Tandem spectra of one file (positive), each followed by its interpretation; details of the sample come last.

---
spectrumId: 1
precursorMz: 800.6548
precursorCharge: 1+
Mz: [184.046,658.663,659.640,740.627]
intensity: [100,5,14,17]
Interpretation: Ion formula probably C46H91NO7P+. A better scan would help confirm this. It comes off at 23.1 min.

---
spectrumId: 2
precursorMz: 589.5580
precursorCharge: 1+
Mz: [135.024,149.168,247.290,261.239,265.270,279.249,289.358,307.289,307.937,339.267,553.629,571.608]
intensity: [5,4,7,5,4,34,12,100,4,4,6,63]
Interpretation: Ion formula probably C39H73O3+. A better scan would help confirm this. Much of the strong signal is not assigned to this ion. It comes off at 23.2 min.

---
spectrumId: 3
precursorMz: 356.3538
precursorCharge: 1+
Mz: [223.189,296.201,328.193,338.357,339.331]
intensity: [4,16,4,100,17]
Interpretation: Ion formula C22H46NO2+; adduct and structure open. Much of the strong signal is not assigned to this ion. It comes off at 23.2 min.

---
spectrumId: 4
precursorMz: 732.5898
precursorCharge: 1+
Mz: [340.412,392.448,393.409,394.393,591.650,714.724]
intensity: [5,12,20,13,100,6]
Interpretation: Ion formula probably C41H83NO7P+. A better scan would help confirm this. Much of the strong signal is not assigned to this ion. It comes off at 23.2 min.

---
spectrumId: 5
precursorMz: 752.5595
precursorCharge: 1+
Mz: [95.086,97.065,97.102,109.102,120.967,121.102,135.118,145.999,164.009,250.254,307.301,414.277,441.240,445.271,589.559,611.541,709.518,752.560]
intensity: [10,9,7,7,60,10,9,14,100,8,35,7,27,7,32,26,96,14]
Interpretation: Ion C41H80NNaO7P+, likely [M+Na]+ of C41H80NO7P; structure open. A better scan would help confirm this. (p = 0.73). It comes off at 23.2 min.
Assigned peaks: 95.086 C7H11+; 97.065 C6H9O+; 97.102 C7H13+; 109.102 C8H13+; 121.102 C9H13+; 135.118 C10H15+; 145.999 C2H6NNaO3P+; 164.009 C2H8NNaO4P+; 250.254 C17H32N+; 307.301 C21H39O+; 414.277 C20H42NNaO4P+; 441.240 C21H39NaO6P+; 445.271 C21H43NaO6P+; 589.559 C39H73O3+ (C2H7NNaO4P lost); 611.541 C39H72NaO3+ (C2H8NO4P lost); 709.518 C39H75NaO7P+ (C2H5N lost); 752.560 C41H80NNaO7P+ (precursor)

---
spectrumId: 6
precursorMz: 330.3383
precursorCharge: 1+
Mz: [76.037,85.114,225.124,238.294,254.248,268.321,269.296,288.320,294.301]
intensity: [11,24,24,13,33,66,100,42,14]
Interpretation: Ion formula probably C20H44NO2+. Much of the strong signal is not assigned to this ion. It comes off at 23.3 min.

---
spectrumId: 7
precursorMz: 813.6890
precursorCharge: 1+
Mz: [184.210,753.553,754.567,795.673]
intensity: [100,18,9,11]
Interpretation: Ion formula C47H94N2O6P+; adduct and structure open. A better scan would help confirm this. Much of the strong signal is not assigned to this ion. It comes off at 23.3 min.

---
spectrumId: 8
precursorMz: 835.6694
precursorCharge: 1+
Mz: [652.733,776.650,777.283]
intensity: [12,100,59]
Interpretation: Ion formula probably C47H93N2NaO6P+. A better scan would help confirm this. It comes off at 23.4 min.

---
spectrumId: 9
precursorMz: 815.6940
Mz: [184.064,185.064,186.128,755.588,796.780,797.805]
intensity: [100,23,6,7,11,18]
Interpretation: A weak lead: SM 42:2;O2, C47H93N2O6P, [M+H]+. The selected precursor is its M+2 isotope peak. (p = 0.65). It comes off at 23.4 min.

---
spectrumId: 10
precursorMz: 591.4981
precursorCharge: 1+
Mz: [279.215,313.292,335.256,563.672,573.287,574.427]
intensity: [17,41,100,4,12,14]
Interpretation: Ion formula C35H68NaO5+; adduct and structure open. Another ion of the same compound would help confirm this. It comes off at 23.4 min.

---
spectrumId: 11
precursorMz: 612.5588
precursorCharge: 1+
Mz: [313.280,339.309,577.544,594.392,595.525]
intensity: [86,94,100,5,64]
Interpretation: Ion formula C37H74NO5+; adduct and structure open. It comes off at 23.4 min.

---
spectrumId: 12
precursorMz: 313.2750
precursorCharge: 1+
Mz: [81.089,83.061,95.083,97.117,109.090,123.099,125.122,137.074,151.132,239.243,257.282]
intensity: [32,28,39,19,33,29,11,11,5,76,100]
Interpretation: Ion formula C19H37O3+; adduct and structure open. A better scan would help confirm this. Much of the strong signal is not assigned to this ion. It comes off at 23.4 min.

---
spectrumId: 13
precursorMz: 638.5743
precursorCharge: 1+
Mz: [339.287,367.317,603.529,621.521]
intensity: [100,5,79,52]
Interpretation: Ion formula C39H76NO5+; adduct and structure open. It comes off at 23.5 min.

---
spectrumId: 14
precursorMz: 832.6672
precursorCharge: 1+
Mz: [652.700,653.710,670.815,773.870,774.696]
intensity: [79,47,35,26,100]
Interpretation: Ion formula probably C48H91NNaO8+. Another ion of the same compound would help confirm this. It comes off at 23.6 min.

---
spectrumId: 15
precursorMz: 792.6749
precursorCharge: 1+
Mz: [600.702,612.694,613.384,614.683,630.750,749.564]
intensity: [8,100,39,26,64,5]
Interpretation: Ion formula C48H90NO7+; adduct and structure open. A better scan would help confirm this. Much of the strong signal is not assigned to this ion. It comes off at 23.6 min.

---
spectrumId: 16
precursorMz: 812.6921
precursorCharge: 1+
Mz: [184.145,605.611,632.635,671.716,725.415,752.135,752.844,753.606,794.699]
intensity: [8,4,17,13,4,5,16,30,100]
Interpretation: Ion formula probably C48H92NO8+. The selected precursor is its M+2 isotope peak. It comes off at 23.7 min.

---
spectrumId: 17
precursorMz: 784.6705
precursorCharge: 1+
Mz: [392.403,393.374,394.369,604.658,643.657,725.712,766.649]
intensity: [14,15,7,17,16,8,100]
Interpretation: Ion formula probably C46H90NO8+. A better scan would help confirm this. It comes off at 23.7 min.

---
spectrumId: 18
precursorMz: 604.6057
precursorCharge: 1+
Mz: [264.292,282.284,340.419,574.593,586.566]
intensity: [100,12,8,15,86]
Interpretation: Ion formula probably C40H78NO2+. A better scan would help confirm this. Much of the strong signal is not assigned to this ion. It comes off at 23.7 min.

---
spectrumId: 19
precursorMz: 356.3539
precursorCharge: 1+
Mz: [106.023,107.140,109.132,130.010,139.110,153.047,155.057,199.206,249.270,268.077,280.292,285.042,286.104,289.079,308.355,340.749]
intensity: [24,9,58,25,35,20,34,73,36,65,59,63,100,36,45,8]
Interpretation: Ion formula C22H46NO2+; adduct and structure open. Much of the strong signal is not assigned to this ion. It comes off at 23.7 min.

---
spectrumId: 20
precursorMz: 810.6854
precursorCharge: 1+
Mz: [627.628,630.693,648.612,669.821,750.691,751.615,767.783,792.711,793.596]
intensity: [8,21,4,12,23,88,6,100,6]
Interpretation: Ion formula probably C48H92NO8+. It comes off at 23.8 min.

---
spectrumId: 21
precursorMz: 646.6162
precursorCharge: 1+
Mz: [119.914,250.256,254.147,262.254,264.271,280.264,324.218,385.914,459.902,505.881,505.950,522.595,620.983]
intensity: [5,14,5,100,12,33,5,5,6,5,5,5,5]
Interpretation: Ion C42H80NO3+, likely [M+H]+ of C42H79NO3; structure open. A better scan would help confirm this. (p = 0.88). It comes off at 23.8 min.
Assigned peaks: 262.254 C18H32N+; 264.271 C18H34N+; 280.264 C18H34NO+

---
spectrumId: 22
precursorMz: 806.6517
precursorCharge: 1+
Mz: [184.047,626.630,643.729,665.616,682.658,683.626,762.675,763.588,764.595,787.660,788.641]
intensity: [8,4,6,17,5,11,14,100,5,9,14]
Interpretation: Ion formula probably C46H89NNaO8+. Another ion of the same compound would help confirm this. It comes off at 23.8 min.

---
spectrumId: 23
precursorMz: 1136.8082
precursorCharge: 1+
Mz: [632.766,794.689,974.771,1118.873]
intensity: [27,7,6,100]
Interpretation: Ion formula probably C60H114NO18+. A better scan would help confirm this. Much of the strong signal is not assigned to this ion. It comes off at 23.9 min.

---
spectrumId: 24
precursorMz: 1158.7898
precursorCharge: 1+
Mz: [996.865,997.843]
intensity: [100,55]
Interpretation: Ion formula probably C60H113NNaO18+. Another ion of the same compound would help confirm this. It comes off at 23.9 min.

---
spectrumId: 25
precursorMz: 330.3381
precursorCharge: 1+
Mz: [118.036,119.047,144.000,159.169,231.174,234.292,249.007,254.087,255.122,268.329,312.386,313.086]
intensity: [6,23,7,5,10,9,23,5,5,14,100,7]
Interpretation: Ion formula probably C20H44NO2+. Much of the strong signal is not assigned to this ion. It comes off at 23.9 min.

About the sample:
Organism: Homo sapiens
Instrument: LTQ Orbitrap Velos
Study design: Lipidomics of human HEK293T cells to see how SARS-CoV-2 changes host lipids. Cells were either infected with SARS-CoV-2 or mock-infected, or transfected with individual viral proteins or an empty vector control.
Material: cells
Time: 48 h
Treatment: viral protein M plasmid
Strain: HEK293T
Dataset: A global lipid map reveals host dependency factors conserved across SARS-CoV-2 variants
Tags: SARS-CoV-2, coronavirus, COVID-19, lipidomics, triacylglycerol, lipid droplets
